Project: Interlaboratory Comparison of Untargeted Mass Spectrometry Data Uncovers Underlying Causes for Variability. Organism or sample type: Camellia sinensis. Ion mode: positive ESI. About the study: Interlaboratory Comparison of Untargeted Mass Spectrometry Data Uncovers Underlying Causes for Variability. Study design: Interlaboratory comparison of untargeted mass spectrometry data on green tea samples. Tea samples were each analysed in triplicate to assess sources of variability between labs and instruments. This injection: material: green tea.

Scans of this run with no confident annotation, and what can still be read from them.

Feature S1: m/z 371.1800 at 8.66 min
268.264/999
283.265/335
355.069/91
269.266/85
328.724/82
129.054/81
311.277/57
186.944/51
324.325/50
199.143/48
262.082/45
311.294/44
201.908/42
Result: Likely siloxane background ion. This scan alone may not settle the call. Confidence 0.93.

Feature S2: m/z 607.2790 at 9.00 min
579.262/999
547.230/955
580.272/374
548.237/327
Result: Likely siloxane background ion. This scan alone may not settle the call. Confidence 0.93.

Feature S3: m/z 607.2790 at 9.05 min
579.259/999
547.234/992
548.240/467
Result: Likely siloxane background ion. This scan alone may not settle the call. Confidence 0.93.

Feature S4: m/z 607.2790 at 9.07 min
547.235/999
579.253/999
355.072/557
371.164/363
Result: Likely siloxane background ion. This scan alone may not settle the call. Confidence 0.93.

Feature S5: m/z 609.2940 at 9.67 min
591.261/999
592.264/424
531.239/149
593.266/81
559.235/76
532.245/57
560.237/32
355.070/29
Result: Likely siloxane background ion. This scan alone may not settle the call. Confidence 0.86.

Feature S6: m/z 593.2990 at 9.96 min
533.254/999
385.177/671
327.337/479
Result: Likely siloxane background ion. This scan alone may not settle the call. Confidence 0.93.

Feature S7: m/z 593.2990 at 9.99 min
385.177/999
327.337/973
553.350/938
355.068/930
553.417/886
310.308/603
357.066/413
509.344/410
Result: Likely siloxane background ion. This scan alone may not settle the call. Confidence 0.93.

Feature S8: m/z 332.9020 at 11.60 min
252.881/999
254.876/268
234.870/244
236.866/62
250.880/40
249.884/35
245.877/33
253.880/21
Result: Likely inorganic or metal-containing ion. Confidence 0.80.

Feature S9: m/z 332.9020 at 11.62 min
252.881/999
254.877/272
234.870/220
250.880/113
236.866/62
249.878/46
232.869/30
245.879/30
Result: Likely inorganic or metal-containing ion. Confidence 0.80.

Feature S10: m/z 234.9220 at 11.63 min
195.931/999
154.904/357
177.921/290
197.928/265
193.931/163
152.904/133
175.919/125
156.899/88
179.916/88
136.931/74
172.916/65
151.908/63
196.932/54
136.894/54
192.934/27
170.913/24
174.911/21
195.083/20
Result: Likely inorganic or metal-containing ion. Confidence 0.80.

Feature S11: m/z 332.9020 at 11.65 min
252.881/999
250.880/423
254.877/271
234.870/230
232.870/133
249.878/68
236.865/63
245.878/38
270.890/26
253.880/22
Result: Likely inorganic or metal-containing ion. Confidence 0.80.

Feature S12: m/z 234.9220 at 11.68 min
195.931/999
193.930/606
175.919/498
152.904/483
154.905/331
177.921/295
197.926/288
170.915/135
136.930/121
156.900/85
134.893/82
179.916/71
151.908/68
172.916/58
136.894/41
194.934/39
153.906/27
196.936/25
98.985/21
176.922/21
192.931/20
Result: Likely inorganic or metal-containing ion. Confidence 0.80.

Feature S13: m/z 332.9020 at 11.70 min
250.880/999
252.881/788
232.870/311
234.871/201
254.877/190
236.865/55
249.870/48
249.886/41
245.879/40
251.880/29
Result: Likely inorganic or metal-containing ion. Confidence 0.80.

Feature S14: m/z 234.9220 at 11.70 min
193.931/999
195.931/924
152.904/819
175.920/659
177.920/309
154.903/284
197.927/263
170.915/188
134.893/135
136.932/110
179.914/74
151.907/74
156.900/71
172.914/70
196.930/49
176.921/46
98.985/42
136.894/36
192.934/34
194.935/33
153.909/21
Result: Likely inorganic or metal-containing ion. Confidence 0.80.

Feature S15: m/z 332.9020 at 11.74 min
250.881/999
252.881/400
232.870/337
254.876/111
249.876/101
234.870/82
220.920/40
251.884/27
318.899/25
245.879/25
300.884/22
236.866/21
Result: Likely inorganic or metal-containing ion. Confidence 0.80.

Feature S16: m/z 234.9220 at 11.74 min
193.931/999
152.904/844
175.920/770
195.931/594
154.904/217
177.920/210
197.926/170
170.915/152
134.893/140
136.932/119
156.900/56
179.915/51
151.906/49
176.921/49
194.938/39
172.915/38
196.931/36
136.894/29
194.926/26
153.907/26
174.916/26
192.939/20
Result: Likely inorganic or metal-containing ion. Confidence 0.80.
